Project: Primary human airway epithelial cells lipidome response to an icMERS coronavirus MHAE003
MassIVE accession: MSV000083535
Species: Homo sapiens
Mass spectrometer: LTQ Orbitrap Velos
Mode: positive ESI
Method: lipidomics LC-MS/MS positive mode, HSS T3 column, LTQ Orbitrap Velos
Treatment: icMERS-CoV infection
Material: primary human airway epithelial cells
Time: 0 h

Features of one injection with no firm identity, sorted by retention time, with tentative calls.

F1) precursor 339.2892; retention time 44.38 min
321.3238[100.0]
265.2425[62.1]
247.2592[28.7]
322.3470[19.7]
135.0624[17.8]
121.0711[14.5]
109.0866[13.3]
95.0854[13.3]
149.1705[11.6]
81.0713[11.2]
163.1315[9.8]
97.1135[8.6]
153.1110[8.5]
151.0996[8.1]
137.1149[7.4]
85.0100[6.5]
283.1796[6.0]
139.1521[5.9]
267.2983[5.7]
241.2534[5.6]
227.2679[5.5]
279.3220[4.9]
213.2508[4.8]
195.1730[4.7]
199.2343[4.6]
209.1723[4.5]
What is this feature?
Composition C21H39O3+; not identified further. This scan alone may not settle the call. Some main peaks are unassigned, so the spectrum may be mixed.

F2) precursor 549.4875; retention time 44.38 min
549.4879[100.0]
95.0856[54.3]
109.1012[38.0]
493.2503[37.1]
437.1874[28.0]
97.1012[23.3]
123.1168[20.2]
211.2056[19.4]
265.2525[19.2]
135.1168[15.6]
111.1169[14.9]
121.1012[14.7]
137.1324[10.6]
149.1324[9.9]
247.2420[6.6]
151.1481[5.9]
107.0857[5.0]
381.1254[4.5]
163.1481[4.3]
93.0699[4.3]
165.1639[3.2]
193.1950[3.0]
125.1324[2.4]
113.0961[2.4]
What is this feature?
Best ion formula, uncertain: C35H65O4+.
Assigned peaks: 549.4879 = precursor; 265.2525 = C18H33O+; 247.2420 = C18H31+; 211.2056 = C14H27O+; 193.1950 = C14H25+; 165.1639 = C12H21+; 163.1481 = C12H19+; 151.1481 = C11H19+; 149.1324 = C11H17+; 137.1324 = C10H17+; 135.1168 = C10H15+; 125.1324 = C9H17+; 123.1168 = C9H15+; 121.1012 = C9H13+; 113.0961 = C7H13O+; 111.1169 = C8H15+; 109.1012 = C8H13+; 107.0857 = C8H11+; 97.1012 = C7H13+; 95.0856 = C7H11+; 93.0699 = C7H9+

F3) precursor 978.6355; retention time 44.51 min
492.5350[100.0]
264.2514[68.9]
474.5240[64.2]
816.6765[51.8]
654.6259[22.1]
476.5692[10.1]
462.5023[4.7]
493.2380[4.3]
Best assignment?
Composition C50H92NO17+; not identified further. This scan alone may not settle the call. Some main peaks are unassigned, so the spectrum may be mixed.

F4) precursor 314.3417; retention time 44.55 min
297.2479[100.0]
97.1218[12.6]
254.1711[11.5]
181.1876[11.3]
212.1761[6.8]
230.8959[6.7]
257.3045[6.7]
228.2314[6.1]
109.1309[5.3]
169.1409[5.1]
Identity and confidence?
Best ion formula, uncertain: C20H44NO+.

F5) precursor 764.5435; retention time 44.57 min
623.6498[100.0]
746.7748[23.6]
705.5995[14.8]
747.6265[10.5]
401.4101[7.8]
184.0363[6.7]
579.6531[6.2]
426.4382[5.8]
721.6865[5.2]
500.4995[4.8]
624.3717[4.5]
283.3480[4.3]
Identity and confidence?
Best ion formula, uncertain: C40H79NO10P+. Some main peaks are unassigned, so the spectrum may be mixed.

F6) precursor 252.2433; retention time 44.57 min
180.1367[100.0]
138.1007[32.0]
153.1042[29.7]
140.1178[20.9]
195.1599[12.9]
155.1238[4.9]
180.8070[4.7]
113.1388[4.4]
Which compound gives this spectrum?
Composition C15H30N3+; not identified further. This scan alone may not settle the call. Some main peaks are unassigned, so the spectrum may be mixed.

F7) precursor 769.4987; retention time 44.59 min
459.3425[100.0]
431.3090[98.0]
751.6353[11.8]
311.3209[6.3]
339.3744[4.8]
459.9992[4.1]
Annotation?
Best ion formula, uncertain: C40H75NaO10P+. Another ion of the same compound would help confirm this.

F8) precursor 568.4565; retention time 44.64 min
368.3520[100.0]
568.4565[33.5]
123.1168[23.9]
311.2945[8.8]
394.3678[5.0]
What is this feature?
Ion C33H62NO6+, likely [M+H]+ of C33H61NO6; structure open.
Ranked candidates for C33H61NO6 [M+H]+: CCCCCCCCCCCCCCCCCC(=O)OCCN1C(C)(C)CC(OC(=O)CCC(=O)O)CC1(C)C (in silico) (0.21); something else (0.79)
Assigned peaks: 568.4565 = precursor; 394.3678 = C25H48NO2+; 368.3520 = C23H46NO2+; 311.2945 = C20H39O2+; 123.1168 = C9H15+

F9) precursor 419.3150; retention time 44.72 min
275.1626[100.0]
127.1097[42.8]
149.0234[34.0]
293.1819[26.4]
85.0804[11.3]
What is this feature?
Ion C26H43O4+, likely [M+H]+ of C26H42O4; structure open.
Ranked candidates for C26H42O4 [M+H]+: Diisononyl phthalate, CC(C)CCCCCCOC(=O)c1ccccc1C(=O)OCCCCCCC(C)C (0.14); Dinonyl phthalate, CCCCCCCCCOC(=O)c1ccccc1C(=O)OCCCCCCCCC (0.08); Bis(3,5,5-trimethylhexyl) phthalate, CC(CCOC(=O)c1ccccc1C(=O)OCCC(C)CC(C)(C)C)CC(C)(C)C (0.06); dinonan-3-yl benzene-1,2-dicarboxylate, CCCCCCC(CC)OC(=O)c1ccccc1C(=O)OC(CC)CCCCCC (0.05); bis(4,5-dimethylheptyl) benzene-1,2-dicarboxylate, CCC(C)C(C)CCCOC(=O)c1ccccc1C(=O)OCCCC(C)C(C)CC (0.04); something else (0.63)
Assigned peaks: 275.1626 = C17H23O3+; 149.0234 = C8H5O3+

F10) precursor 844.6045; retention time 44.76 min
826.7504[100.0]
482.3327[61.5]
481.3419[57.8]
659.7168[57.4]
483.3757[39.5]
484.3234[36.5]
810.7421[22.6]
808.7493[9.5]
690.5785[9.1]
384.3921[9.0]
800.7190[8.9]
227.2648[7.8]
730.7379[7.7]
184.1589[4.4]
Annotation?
Best ion formula, uncertain: C46H87NO10P+. This scan alone may not settle the call.

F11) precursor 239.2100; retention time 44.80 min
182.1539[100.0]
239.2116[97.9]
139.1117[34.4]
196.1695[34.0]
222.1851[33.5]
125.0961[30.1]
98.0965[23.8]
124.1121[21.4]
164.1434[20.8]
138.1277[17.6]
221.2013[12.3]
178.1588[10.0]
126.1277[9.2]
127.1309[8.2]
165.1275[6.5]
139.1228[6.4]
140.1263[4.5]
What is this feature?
Ion C14H27N2O+, likely [M+H]+ of C14H26N2O; structure open.
Assigned peaks: 239.2116 = precursor; 222.1851 = C14H24NO+ loss of NH3; 221.2013 = C14H25N2+ loss of H2O; 196.1695 = C12H22NO+ loss of C2H5N; 182.1539 = C11H20NO+ loss of C3H7N; 178.1588 = C12H20N+ loss of C2H7NO; 165.1275 = C11H17O+ loss of C3H10N2; 164.1434 = C11H18N+ loss of C3H9NO; 139.1228 = C8H15N2+; 139.1117 = C9H15O+; 138.1277 = C9H16N+; 126.1277 = C8H16N+; 125.0961 = C8H13O+; 124.1121 = C8H14N+; 98.0965 = C6H12N+

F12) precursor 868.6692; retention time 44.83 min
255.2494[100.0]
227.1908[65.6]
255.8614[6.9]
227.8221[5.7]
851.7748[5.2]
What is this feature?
Best ion formula, uncertain: C46H94NO13+. This scan alone may not settle the call. Some main peaks are unassigned, so the spectrum may be mixed.

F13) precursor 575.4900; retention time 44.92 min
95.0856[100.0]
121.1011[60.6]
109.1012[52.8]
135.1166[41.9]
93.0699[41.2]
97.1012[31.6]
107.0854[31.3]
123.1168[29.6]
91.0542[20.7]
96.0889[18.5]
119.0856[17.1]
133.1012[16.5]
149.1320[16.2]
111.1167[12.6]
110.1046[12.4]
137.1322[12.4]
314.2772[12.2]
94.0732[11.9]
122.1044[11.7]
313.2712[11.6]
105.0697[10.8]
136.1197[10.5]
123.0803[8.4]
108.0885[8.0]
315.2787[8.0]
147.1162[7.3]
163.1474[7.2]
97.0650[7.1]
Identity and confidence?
By mass alone: 163.1474 C12H19+, 149.1320 C11H17+, 147.1162 C11H15+, 137.1322 C10H17+, 135.1166 C10H15+, 133.1012 C10H13+, 123.1168 C9H15+, 121.1011 C9H13+, 119.0856 C9H11+, 111.1167 C8H15+, 109.1012 C8H13+, 107.0854 C8H11+, 105.0697 C8H9+, 97.1012 C7H13+, 95.0856 C7H11+, 93.0699 C7H9+, 91.0542 C7H7+. Possible markers: 91.0542 (benzyl or tropylium).

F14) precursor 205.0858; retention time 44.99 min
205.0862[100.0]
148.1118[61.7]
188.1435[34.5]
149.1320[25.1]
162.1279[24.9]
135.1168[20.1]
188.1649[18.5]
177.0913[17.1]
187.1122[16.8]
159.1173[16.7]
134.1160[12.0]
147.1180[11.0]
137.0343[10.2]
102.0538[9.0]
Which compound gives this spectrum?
Best ion formula, uncertain: C12H13O3+. This scan alone may not settle the call.

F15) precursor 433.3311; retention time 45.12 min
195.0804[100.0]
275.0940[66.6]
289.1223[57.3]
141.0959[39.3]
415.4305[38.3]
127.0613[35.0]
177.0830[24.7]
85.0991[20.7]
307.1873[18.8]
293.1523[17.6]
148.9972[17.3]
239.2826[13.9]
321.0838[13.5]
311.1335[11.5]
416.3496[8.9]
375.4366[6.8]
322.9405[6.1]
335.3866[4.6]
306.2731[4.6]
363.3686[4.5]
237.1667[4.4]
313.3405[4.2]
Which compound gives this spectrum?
Best ion formula, uncertain: C27H45O4+. Some main peaks are unassigned, so the spectrum may be mixed.

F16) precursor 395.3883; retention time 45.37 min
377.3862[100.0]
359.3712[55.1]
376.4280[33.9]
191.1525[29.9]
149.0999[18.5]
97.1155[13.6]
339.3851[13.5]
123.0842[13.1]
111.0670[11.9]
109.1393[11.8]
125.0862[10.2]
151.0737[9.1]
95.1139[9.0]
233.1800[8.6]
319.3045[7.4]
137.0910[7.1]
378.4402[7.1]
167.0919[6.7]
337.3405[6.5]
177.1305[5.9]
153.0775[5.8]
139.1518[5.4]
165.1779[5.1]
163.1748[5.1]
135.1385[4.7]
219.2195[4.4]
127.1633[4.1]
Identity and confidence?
Composition C26H51O2+; not identified further. This scan alone may not settle the call. Some main peaks are unassigned, so the spectrum may be mixed.

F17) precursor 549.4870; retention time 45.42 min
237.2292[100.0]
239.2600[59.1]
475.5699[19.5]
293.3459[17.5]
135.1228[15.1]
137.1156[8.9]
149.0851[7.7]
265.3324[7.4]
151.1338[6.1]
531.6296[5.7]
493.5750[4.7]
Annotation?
Composition C35H65O4+; not identified further. This scan alone may not settle the call. Some main peaks are unassigned, so the spectrum may be mixed.

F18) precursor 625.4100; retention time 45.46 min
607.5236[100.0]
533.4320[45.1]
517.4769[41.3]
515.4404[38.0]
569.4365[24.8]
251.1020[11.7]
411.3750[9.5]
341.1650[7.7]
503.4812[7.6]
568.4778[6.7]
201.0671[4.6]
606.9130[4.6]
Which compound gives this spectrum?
Composition C38H57O7+; not identified further. Another ion of the same compound would help confirm this. Some main peaks are unassigned, so the spectrum may be mixed.

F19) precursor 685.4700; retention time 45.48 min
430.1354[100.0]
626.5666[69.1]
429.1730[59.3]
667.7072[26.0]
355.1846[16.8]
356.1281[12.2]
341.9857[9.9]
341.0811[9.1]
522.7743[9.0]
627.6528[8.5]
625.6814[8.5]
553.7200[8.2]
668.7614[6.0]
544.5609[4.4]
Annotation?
Reads as siloxane background ion. This scan alone may not settle the call.
